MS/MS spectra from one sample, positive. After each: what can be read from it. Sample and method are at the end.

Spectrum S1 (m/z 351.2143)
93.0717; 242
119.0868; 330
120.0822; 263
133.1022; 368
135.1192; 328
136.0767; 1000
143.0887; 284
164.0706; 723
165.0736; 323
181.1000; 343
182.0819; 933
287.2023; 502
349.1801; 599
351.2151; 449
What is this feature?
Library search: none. No confident formula. Fragments with one fitting formula: 136.0767 C8H10NO+, 133.1022 C10H13+, 120.0822 C8H10N+, 119.0868 C9H11+. Commonly read as 136.0767 (tyrosine immonium), 120.0822 (phenylalanine immonium), though other structures fit. Observed at 2.7 min.

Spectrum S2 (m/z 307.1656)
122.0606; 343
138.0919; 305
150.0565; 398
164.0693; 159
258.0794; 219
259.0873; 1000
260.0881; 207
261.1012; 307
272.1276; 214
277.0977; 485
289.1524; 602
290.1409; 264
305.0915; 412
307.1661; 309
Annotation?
Best ion formula, uncertain: C16H23N2O4+. Observed at 2.7 min.

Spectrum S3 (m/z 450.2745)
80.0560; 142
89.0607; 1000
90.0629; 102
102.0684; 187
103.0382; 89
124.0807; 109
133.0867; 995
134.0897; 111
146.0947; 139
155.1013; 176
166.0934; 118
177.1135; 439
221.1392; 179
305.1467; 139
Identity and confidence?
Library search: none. No confident formula. Fragments with one fitting formula: 89.0607 C4H9O2+. Commonly read as 89.0607 (polyethylene glycol unit), though other structures fit. Observed at 2.7 min.

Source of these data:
Species: Homo sapiens
MS platform: maXis
Study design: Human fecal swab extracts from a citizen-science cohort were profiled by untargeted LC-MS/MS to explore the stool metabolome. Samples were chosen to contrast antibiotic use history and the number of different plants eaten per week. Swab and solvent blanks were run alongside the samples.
Extract: 90% ethanol
Material: feces (swab extract)
Title: AMG 500 09202016
Tags: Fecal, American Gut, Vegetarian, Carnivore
